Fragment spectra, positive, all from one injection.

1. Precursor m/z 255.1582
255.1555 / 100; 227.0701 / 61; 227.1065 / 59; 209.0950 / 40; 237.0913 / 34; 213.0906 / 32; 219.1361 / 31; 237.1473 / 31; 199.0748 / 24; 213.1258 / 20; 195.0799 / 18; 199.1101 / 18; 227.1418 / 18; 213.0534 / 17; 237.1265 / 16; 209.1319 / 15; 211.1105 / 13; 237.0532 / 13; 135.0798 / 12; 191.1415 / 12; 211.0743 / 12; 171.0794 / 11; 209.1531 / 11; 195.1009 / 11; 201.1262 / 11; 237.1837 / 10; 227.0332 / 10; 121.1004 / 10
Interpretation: The ion is C14H23O4+. A better scan would help confirm this. Eluted at 367 s.

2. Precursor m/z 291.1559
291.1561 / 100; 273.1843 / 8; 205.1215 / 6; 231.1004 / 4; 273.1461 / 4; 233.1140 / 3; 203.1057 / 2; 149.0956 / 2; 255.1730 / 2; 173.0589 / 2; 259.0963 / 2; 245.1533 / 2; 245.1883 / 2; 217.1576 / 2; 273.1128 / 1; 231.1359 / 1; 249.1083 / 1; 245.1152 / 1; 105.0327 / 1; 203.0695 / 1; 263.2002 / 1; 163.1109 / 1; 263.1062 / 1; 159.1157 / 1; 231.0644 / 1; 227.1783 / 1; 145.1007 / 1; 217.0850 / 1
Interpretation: Ion formula probably C15H24NaO4+. Possibly formed in the source. Eluted at 423 s.
Assigned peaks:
  105.0327 C7H5O+
  145.1007 C11H13+
  149.0956 C10H13O+
  159.1157 C12H15+
  163.1109 C11H15O+
  203.1057 C13H15O2+
  205.1215 C13H17O2+
  217.1576 C15H21O+
  231.1359 C13H20NaO2+
  233.1140 C12H18NaO3+
  249.1083 C12H18NaO4+
  273.1461 C15H22NaO3+
  291.1561 precursor

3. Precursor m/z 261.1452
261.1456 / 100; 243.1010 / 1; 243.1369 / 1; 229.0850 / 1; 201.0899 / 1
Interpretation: The ion is C14H22NaO3+. This ion alone may not settle the call. Eluted at 395 s.

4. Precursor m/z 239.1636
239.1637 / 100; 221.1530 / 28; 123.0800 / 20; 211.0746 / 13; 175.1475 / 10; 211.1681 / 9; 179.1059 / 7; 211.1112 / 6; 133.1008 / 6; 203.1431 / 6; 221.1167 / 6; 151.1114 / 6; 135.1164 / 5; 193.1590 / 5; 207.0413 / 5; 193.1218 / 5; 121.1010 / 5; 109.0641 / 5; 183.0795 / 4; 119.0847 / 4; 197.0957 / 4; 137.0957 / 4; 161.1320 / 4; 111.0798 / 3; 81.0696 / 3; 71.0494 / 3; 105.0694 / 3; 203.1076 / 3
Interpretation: Ion C14H23O3+, likely [M+H]+ of C14H22O3; structure open. Eluted at 400 s.
Assigned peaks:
  71.0494 C4H7O+
  81.0696 C6H9+
  105.0694 C8H9+
  109.0641 C7H9O+
  111.0798 C7H11O+
  119.0847 C9H11+
  121.1010 C9H13+
  123.0800 C8H11O+
  133.1008 C10H13+
  135.1164 C10H15+
  137.0957 C9H13O+
  151.1114 C10H15O+
  161.1320 C12H17+
  175.1475 C13H19+
  179.1059 C11H15O2+
  193.1218 C12H17O2+
  193.1590 C13H21O+
  203.1431 C14H19O+
  211.1681 C13H23O2+
  221.1530 C14H21O2+
  239.1637 precursor

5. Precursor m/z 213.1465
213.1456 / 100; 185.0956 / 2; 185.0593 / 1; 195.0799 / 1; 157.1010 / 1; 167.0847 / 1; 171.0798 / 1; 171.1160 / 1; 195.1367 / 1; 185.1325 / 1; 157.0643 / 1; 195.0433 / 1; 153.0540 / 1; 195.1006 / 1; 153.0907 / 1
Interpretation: Neutral losses: H2O to 195.1367. Small ions: 153.0907 C9H13O2+. Eluted at 375 s.

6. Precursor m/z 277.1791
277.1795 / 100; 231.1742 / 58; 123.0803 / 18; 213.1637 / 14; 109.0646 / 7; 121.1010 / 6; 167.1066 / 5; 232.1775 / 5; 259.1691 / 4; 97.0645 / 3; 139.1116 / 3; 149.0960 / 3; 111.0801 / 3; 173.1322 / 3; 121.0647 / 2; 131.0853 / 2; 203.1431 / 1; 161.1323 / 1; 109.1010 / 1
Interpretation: [M+H]+ of C17H24O3; best candidate, uncertain: 13-Keto-8(14)-Podocarpen-18-oic acid, CC1(C(=O)O)CCCC2(C)C3CCC(=O)C=C3CCC12. Eluted at 417 s.
Assigned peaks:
  97.0645 C6H9O+
  109.0646 C7H9O+
  111.0801 C7H11O+
  121.1010 C9H13+
  123.0803 C8H11O+
  139.1116 C9H15O+
  149.0960 C10H13O+
  167.1066 C10H15O2+
  173.1322 C13H17+
  213.1637 C16H21+
  231.1742 C16H23O+
  259.1691 C17H23O2+
  277.1795 precursor
Structure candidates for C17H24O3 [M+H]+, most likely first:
  13-Keto-8(14)-Podocarpen-18-oic acid, CC1(C(=O)O)CCCC2(C)C3CCC(=O)C=C3CCC12, p=60%
  CC1(C(=O)O)CCC2C(CCC3=CC(=O)CCC32C)C1, p=4%
  CC(C)=C1CC(C)(C(=O)O)C23CCCC12CC(=O)CC3, p=3%
  something else, p=33%

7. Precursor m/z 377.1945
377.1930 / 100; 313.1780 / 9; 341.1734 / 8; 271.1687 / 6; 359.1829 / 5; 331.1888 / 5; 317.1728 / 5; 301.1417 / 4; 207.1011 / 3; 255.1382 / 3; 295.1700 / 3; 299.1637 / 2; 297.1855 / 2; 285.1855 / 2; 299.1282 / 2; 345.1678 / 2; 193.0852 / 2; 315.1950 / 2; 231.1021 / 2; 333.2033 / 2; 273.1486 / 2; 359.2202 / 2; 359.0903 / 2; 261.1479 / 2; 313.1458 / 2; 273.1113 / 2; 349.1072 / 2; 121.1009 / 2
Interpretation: Ion formula probably C21H29O6+. Eluted at 412 s.
Assigned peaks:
  121.1009 C9H13+
  193.0852 C11H13O3+
  207.1011 C12H15O3+
  255.1382 C17H19O2+
  261.1479 C16H21O3+
  271.1687 C18H23O2+
  273.1113 C16H17O4+
  273.1486 C17H21O3+
  299.1637 C19H23O3+
  301.1417 C18H21O4+
  313.1780 C20H25O3+
  315.1950 C20H27O3+
  331.1888 C20H27O4+
  341.1734 C21H25O4+
  345.1678 C20H25O5+
  377.1930 precursor

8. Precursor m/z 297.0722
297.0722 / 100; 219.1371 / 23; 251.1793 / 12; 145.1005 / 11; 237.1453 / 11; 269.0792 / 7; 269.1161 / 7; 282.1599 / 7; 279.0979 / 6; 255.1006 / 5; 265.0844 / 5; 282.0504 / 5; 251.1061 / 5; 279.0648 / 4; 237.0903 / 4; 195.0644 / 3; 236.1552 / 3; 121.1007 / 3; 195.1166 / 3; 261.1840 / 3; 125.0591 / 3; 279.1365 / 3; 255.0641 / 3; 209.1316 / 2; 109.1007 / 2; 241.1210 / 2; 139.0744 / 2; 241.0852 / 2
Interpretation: The ion is C15H14NaO5+. This ion alone may not settle the call. Eluted at 395 s.

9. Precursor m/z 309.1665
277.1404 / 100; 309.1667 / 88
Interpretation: Ion C15H26NaO5+, likely [M+Na]+ of C15H26O5; structure open. Eluted at 377 s.
Assigned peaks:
  277.1404 C14H22NaO4+
  309.1667 precursor

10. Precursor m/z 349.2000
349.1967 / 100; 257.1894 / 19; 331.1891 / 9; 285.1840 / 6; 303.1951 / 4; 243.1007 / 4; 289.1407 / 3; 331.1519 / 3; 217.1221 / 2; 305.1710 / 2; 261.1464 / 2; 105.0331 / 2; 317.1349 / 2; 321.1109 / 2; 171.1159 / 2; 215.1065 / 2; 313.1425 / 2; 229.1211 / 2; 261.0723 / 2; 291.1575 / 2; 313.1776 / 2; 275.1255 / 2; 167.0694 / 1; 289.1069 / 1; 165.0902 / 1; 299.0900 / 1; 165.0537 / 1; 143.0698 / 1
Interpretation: Candidate ion formulas, none certain: C20H29O5+ 0.95. If right, neutral C20H28O5, [M+H]+. Assuming C20H29O5+: fragments: 331.1891 C20H27O4+, 303.1951 C19H27O3+, 291.1575 C17H23O4+, 285.1840 C19H25O2+, 257.1894 C18H25O+, 229.1211 C15H17O2+, 217.1221 C14H17O2+, 215.1065 C14H15O2+, 171.1159 C13H15+, 167.0694 C9H11O3+, 165.0902 C10H13O2+, 165.0537 C9H9O3+, 143.0698 C7H11O3+, 105.0331 C7H5O+. Neutral losses: H2O to 331.1891, CH2O2 to 303.1951, CH2O2 + H2O to 285.1840. Eluted at 379 s.

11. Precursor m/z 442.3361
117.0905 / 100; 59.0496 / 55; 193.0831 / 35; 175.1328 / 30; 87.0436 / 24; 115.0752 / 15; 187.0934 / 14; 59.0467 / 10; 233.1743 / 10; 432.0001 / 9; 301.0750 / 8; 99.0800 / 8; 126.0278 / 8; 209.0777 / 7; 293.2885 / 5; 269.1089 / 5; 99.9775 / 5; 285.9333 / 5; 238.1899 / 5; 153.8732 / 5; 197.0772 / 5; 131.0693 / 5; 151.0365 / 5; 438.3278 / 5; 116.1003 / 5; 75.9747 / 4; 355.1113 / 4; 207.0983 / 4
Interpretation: [M+NH4]+ of C21H44O8; a weak lead is PPG (7), CC(O)COC(C)COC(C)COC(C)COC(C)COC(C)COC(C)CO or something close to it. Eluted at 391 s.
Assigned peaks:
  59.0496 C3H7O+
  87.0436 C4H7O2+
  99.0800 C6H11O+
  115.0752 C6H11O2+
  117.0905 C6H13O2+
  131.0693 C6H11O3+
  175.1328 C9H19O3+
  233.1743 C12H25O4+
Structure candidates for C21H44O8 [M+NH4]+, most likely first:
  PPG (7), CC(O)COC(C)COC(C)COC(C)COC(C)COC(C)COC(C)CO, p=45%
  something else, p=55%

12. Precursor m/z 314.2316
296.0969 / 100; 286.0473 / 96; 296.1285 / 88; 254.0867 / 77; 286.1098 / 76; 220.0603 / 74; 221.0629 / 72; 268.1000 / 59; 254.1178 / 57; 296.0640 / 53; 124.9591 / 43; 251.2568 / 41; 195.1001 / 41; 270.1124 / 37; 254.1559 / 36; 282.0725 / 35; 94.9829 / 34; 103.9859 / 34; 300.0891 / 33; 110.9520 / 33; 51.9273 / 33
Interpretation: Ion formula probably C17H32NO4+. A better scan would help confirm this. Eluted at 358 s.

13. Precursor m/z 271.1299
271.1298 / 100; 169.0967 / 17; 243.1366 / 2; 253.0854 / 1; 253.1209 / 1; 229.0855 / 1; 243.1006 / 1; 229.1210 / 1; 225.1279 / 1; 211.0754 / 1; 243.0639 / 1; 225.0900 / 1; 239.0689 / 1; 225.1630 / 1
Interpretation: The ion is C15H20NaO3+. This ion alone may not settle the call. Eluted at 414 s.

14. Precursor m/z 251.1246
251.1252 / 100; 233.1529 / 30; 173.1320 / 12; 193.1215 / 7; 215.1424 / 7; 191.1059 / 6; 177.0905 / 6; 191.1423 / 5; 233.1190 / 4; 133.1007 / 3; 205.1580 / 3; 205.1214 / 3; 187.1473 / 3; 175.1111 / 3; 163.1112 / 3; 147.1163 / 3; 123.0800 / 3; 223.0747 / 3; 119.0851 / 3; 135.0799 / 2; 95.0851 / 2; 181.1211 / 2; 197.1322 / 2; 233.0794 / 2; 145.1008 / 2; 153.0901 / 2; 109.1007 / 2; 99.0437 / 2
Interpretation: Ion formula probably C12H20NaO4+. A better scan would help confirm this. Eluted at 357 s.

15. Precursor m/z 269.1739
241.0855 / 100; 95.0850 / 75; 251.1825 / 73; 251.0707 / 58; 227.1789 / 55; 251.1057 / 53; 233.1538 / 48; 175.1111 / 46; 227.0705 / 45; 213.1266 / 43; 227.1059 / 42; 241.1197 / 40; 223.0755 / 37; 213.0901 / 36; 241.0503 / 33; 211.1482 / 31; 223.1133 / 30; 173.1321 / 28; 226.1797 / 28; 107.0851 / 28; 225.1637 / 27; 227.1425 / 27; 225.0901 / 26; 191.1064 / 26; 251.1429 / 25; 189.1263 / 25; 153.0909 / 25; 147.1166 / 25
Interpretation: The ion is C15H25O4+. A better scan would help confirm this. Eluted at 358 s.

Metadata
Source given for the study: environmental samples
Instrument: LTQ Orbitrap Elite
Run details: material: sea spray aerosol on filter
Project: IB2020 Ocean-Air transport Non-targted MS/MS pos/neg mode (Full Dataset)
